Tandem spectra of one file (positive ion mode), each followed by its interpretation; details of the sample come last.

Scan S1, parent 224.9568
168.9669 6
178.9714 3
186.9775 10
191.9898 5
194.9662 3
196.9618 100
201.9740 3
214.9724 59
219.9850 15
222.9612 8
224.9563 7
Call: Reads as inorganic or metal-containing ion. (p = 0.80). It comes off at 33 s.

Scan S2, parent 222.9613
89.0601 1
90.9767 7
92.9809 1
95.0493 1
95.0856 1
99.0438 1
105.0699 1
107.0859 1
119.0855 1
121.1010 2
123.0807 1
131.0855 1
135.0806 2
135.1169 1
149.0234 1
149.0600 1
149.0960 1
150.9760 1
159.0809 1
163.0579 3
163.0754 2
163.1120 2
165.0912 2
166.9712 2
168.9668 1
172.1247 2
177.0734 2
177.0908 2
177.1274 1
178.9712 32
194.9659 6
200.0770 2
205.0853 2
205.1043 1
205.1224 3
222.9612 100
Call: Reads as inorganic or metal-containing ion. This scan alone may not settle the call. (p = 0.78). It comes off at 34 s.

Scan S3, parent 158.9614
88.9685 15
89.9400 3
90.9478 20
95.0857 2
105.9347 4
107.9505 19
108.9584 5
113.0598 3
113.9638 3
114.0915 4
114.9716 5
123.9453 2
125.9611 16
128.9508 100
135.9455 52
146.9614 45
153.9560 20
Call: Reads as inorganic or metal-containing ion. (p = 0.80). It comes off at 31 s.

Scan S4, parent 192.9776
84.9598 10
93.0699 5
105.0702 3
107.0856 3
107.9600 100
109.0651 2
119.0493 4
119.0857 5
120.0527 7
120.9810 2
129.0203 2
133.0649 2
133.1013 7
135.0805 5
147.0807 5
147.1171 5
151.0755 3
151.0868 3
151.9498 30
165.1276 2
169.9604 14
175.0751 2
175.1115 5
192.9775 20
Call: Probably not a sample metabolite as such: calcium adduct ion, CaC3H4N3O3Na+. This scan alone may not settle the call. (p = 0.74). It comes off at 35 s.

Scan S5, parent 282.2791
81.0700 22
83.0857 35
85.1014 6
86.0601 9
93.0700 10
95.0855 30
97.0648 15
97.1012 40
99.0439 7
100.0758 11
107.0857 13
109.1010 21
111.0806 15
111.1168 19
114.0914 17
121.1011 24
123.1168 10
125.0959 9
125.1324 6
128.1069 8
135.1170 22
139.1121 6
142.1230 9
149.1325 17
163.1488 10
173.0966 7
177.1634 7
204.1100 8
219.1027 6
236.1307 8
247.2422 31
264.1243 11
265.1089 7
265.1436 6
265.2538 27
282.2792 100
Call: Tentatively the lipid FA 18:1 amide (C18H35NO, [M+H]+). (p = 0.62). It comes off at 3 s.
Peak formulas, by exact mass: 81.0700 = C6H9+; 83.0857 = C6H11+ (C12H25NO lost); 85.1014 = C6H13+ (C12H23NO lost); 86.0601 = C4H8NO+ (C14H28 lost); 93.0700 = C7H9+ (C11H27NO lost); 95.0855 = C7H11+ (C11H25NO lost); 97.0648 = C6H9O+ (C12H27N lost); 97.1012 = C7H13+ (C11H23NO lost); 100.0758 = C5H10NO+ (C13H26 lost); 107.0857 = C8H11+ (C10H25NO lost); 109.1010 = C8H13+ (C10H23NO lost); 111.0806 = C7H11O+ (C11H25N lost); 111.1168 = C8H15+ (C10H21NO lost); 114.0914 = C6H12NO+ (C12H24 lost); 123.1168 = C9H15+ (C9H21NO lost); 125.0959 = C8H13O+ (C10H23N lost); 125.1324 = C9H17+ (C9H19NO lost); 128.1069 = C7H14NO+ (C11H22 lost); 135.1170 = C10H15+ (C8H21NO lost); 139.1121 = C9H15O+ (C9H21N lost); 142.1230 = C8H16NO+ (C10H20 lost); 149.1325 = C11H17+ (C7H19NO lost); 247.2422 = C18H31+ (H2O + NH3 lost); 265.2538 = C18H33O+ (NH3 lost); 282.2792 = precursor

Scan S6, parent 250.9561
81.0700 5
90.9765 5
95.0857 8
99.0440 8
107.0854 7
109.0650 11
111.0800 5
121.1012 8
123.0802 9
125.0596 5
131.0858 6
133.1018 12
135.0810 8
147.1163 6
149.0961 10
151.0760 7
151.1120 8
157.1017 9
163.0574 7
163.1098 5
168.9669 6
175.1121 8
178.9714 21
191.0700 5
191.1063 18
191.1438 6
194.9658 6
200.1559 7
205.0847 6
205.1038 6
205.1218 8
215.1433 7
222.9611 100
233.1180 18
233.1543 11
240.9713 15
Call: Reads as inorganic or metal-containing ion. This scan alone may not settle the call. (p = 0.78). It comes off at 35 s.

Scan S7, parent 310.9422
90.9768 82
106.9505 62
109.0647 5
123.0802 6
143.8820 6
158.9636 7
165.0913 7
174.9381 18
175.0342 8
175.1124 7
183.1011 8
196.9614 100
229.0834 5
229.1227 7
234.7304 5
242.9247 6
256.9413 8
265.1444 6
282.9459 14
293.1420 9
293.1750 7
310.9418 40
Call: Reads as inorganic or metal-containing ion. (p = 0.80). It comes off at 35 s.

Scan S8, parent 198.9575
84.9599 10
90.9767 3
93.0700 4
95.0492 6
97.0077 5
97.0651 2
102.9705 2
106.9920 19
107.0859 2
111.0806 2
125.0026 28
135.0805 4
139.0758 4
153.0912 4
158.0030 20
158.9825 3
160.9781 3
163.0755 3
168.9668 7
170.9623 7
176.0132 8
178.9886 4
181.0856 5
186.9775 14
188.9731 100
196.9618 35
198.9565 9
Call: Reads as inorganic or metal-containing ion. This scan alone may not settle the call. (p = 0.78). It comes off at 34 s.

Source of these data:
Source given for the study: environmental samples
Instrument: Q Exactive
Study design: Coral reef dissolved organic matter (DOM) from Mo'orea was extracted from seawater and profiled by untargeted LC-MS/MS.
Method: Q Exactive LC-MS/MS, PPL extract
Setting: coral reef, Mo'orea
Material: seawater DOM (PPL extract)
Data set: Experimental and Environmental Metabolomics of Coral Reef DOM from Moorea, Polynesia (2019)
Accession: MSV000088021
